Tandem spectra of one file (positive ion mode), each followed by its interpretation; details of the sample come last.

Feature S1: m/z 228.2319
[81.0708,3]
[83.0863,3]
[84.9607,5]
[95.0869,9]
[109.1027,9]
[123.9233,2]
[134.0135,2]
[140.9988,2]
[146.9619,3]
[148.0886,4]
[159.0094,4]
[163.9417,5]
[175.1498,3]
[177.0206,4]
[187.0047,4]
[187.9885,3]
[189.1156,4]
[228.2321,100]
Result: Best ion formula, uncertain: C14H30NO+. A better scan would help confirm this. Retention time: 236 s.

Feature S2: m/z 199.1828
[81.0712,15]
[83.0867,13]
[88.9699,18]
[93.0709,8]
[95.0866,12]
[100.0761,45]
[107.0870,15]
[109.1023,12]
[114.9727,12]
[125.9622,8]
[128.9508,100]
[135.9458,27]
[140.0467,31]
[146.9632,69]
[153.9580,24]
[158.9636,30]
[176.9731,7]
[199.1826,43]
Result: By mass alone: 100.0761 C5H10NO+. No confident formula. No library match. Retention time: 265 s.

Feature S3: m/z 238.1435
[81.0709,8] C6H9+
[89.0612,27]
[95.0868,5]
[99.0823,4]
[105.0351,21]
[109.0659,5] C7H9O+
[133.0868,6]
[135.8993,4]
[136.1141,5]
[163.0775,17]
[178.1223,100] C11H16NO+ loss of C2H4O2
[179.1288,18]
[195.1254,17] C11H17NO2+•
[197.0399,4]
[221.1559,5]
[238.1434,73] precursor
Result: The ion is C13H20NO3+. A better scan would help confirm this. (p = 0.98). Retention time: 244 s.

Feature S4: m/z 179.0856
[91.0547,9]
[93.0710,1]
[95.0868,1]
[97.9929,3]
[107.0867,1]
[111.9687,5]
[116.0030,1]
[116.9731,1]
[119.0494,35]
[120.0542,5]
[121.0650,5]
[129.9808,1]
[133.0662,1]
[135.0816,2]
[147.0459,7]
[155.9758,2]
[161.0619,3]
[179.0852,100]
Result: Best ion formula, uncertain: C14H11+. Retention time: 228 s.

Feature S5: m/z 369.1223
[89.0611,4]
[108.0454,8] C6H6NO+
[124.0886,73]
[156.0015,5]
[156.0134,17]
[162.1436,4]
[166.0632,25] C9H10O3+•
[180.0790,23] C10H12O3+•
[181.0867,5] C10H13O3+
[182.0956,16] C5H16N3O2S+
[276.2922,4]
[330.7466,4]
[337.0956,100]
[338.1060,22] C14H18N4O4S+•
Result: C15H21N4O5S+; most likely C15H20N4O5S as [M+H]+. No structure assigned. (p = 0.96). Retention time: 256 s.

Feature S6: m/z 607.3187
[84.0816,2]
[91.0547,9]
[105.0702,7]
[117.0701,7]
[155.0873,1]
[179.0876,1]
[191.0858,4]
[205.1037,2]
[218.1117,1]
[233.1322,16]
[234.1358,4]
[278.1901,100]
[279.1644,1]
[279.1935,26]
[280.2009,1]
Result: By mass alone: 117.0701 C9H9+, 105.0702 C8H9+, 91.0547 C7H7+. No confident formula. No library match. Retention time: 227 s.

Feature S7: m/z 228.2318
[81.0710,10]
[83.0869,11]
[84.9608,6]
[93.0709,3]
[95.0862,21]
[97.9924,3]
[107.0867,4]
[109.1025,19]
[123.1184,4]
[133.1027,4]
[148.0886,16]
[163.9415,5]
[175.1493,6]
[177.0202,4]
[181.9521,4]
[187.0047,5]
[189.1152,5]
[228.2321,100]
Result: The ion is C14H30NO+. A better scan would help confirm this. Retention time: 258 s.

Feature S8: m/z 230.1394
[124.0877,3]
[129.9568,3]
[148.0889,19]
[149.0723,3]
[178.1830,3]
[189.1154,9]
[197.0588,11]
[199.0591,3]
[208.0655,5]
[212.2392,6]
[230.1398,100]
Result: The ion is C12H16N5+. A better scan would help confirm this. Retention time: 262 s.

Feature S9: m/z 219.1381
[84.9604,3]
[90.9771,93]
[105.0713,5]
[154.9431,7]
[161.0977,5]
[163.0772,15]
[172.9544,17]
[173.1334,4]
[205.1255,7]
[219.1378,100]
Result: The ion is C14H19O2+. A better scan would help confirm this. Retention time: 267 s.

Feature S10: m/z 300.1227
[89.0610,1]
[212.1086,1]
[240.2321,10]
[268.0576,3]
[268.0695,5]
[268.0966,100] C16H14NO3+ loss of CH4O
[269.0998,21]
[286.0782,2]
[286.1069,39] C16H16NO4+ loss of CH2
[287.1111,9]
[300.1252,1] precursor
Result: C17H18NO4+; most likely C17H17NO4 as [M+H]+. No structure assigned. A better scan would help confirm this. (p = 0.86). Retention time: 266 s.
Possible structures for C17H17NO4 [M+H]+ (probability): COC(=O)c1cc2cc3c4c(c2oc1=O)CCCN4CCC3 (in silico) (17%); something else (83%)

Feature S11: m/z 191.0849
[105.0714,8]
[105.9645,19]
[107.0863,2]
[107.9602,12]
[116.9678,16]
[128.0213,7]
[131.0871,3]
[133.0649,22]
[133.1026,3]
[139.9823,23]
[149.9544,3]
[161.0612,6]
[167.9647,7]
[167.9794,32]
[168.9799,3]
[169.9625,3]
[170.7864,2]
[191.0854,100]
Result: The ion is C15H11+. May be an in-source fragment. Some main peaks are unassigned, so the spectrum may be mixed. Retention time: 231 s.

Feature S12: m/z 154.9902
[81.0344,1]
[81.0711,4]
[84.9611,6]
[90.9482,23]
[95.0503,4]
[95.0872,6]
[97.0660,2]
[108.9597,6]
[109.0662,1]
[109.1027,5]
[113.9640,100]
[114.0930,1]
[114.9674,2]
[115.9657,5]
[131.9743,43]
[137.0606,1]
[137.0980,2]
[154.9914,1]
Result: Probably not a sample metabolite as such: iron adduct ion, FeC4H7N2O+. (p = 0.92). Retention time: 236 s.

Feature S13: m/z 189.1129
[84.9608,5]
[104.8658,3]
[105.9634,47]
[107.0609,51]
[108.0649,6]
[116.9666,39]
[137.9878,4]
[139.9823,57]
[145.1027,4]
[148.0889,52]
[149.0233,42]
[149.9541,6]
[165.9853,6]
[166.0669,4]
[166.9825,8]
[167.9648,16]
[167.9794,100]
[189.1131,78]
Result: Best ion formula, uncertain: C9H17O4+. A better scan would help confirm this. Some main peaks are unassigned, so the spectrum may be mixed. Retention time: 240 s.

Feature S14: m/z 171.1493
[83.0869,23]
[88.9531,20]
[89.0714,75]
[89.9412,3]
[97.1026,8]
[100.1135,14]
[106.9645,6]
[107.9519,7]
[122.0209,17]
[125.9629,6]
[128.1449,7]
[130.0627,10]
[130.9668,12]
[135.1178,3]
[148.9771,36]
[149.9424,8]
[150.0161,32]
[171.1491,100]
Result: Best ion formula, uncertain: C9H19N2O+. A better scan would help confirm this. Retention time: 266 s.

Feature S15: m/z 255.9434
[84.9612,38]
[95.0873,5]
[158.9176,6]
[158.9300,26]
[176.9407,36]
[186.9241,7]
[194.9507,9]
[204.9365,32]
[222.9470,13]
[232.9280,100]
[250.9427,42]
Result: Reads as inorganic or metal-containing ion. (p = 0.80). Retention time: 234 s.

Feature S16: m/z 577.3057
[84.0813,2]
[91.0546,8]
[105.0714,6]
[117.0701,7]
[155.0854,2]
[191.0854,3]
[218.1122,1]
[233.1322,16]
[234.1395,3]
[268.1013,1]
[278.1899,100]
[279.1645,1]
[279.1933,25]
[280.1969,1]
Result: By mass alone: 117.0701 C9H9+, 91.0546 C7H7+. No confident formula. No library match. Retention time: 260 s.

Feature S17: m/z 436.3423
[87.0392,5]
[149.0233,100] C8H5O3+
[150.0277,18]
[151.9124,4]
[167.0361,19]
[206.2111,5]
[409.6931,5]
Result: C26H46NO4+; most likely C26H42O4 as [M+NH4]+. No structure assigned. (p = 0.83). Retention time: 238 s.
Possible structures for C26H42O4 [M+NH4]+ (probability): Dinonyl phthalate, CCCCCCCCCOC(=O)c1ccccc1C(=O)OCCCCCCCCC (10%); dinonan-2-yl benzene-1,3-dicarboxylate, CCCCCCCC(C)OC(=O)c1cccc(C(=O)OC(C)CCCCCCC)c1 (3%); Di(2,6-dimethyl-4-heptyl) phthalate, CC(C)CC(CC(C)C)OC(=O)c1ccccc1C(=O)OC(CC(C)C)CC(C)C (3%); something else (84%)

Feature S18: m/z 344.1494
[105.0348,4]
[163.0755,8] C10H11O2+
[212.1093,1]
[232.9315,1]
[240.2318,36]
[241.2350,12]
[268.0963,24]
[269.1042,4]
[286.1066,10]
[287.1146,1]
[298.0584,4]
[298.1068,100] C17H16NO4+ loss of C2H6O
[299.1102,21]
[300.1200,3]
[316.1176,43] C17H18NO5+ loss of C2H4
[317.1210,11]
[330.0982,1]
Result: C19H22NO5+; most likely C19H21NO5 as [M+H]+. No structure assigned. (p = 0.87). Retention time: 258 s.

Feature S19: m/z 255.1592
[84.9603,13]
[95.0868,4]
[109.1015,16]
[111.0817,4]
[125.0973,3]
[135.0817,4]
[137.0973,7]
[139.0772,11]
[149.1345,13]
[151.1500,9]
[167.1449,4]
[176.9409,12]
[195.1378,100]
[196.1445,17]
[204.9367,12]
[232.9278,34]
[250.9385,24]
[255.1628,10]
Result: The ion is C14H23O4+. A better scan would help confirm this. Retention time: 253 s.

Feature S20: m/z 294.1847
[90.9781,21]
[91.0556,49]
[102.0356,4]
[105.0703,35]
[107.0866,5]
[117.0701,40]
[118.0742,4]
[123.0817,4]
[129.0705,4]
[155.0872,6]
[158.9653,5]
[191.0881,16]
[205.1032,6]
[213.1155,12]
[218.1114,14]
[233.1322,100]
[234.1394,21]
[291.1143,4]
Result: By mass alone: 117.0701 C9H9+, 105.0703 C8H9+. No confident formula. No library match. Retention time: 234 s.

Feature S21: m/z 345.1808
[268.0964,100] C16H14NO3+ loss of C3H11NO
[269.0735,1]
[269.1000,23]
[270.1079,2]
[286.0768,2]
[286.1070,43] C16H16NO4+ loss of C3H9N
[287.1103,9]
[298.1069,6]
[299.1106,4]
[300.1227,12] C17H18NO4+ loss of C2H7N
[301.1310,3]
[316.1233,2]
[317.1263,2]
Result: Best ion formula, uncertain: C19H25N2O4+. (p = 0.77). Retention time: 261 s.
Possible structures for C19H21NO4 [M+NH4]+ (probability): CCCOC(=O)c1cccc(N2C(=O)C3C4CCC(C4)C3C2=O)c1 (12%); CC(C)OC(=O)c1cccc(N2C(=O)C3C4CCC(C4)C3C2=O)c1 (8%); CC(C)OC(=O)c1cc2cc3c4c(c2oc1=O)CCCN4CCC3 (4%); something else (76%)

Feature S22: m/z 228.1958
[81.0705,37] C6H9+
[83.0869,40]
[93.0713,13]
[95.0860,100] C7H11+
[96.0901,10]
[97.1027,30]
[109.1015,55] C8H13+
[111.0821,14]
[119.0872,13]
[123.1186,9]
[133.1012,25] C10H13+ loss of C3H13NO2
[147.1187,11]
[151.1500,9]
[175.1481,61] C13H19+ loss of 2 H2O + NH3
[193.1589,32] C13H21O+ loss of H2O + NH3
[211.1721,9]
[212.0687,14]
[228.1976,16] precursor
Result: The ion is C13H26NO2+. A better scan would help confirm this. (p = 0.98). Retention time: 249 s.

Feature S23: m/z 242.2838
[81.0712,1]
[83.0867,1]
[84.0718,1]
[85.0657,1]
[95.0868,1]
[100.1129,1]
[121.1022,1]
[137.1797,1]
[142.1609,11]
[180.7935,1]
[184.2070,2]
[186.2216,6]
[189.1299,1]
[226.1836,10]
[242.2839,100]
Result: The ion is C16H36N+. A better scan would help confirm this. Retention time: 235 s.

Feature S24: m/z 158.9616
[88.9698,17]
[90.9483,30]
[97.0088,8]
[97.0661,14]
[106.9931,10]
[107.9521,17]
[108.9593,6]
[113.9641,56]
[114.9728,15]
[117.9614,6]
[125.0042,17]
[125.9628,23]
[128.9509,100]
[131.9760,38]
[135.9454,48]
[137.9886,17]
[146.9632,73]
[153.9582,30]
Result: Reads as inorganic or metal-containing ion. (p = 0.80). Retention time: 239 s.

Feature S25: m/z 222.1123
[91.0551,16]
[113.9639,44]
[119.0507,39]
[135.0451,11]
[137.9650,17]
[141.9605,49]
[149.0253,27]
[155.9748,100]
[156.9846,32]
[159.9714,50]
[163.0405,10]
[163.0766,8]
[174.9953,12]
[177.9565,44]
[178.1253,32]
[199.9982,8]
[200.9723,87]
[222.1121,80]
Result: The ion is C12H16NO3+. A better scan would help confirm this. Some main peaks are unassigned, so the spectrum may be mixed. Retention time: 247 s.

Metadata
Acquired on: Orbitrap (Q-Exactive)
Study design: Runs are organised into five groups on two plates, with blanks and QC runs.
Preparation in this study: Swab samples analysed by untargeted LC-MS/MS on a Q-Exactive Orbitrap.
Run type: pooled QC
Accession: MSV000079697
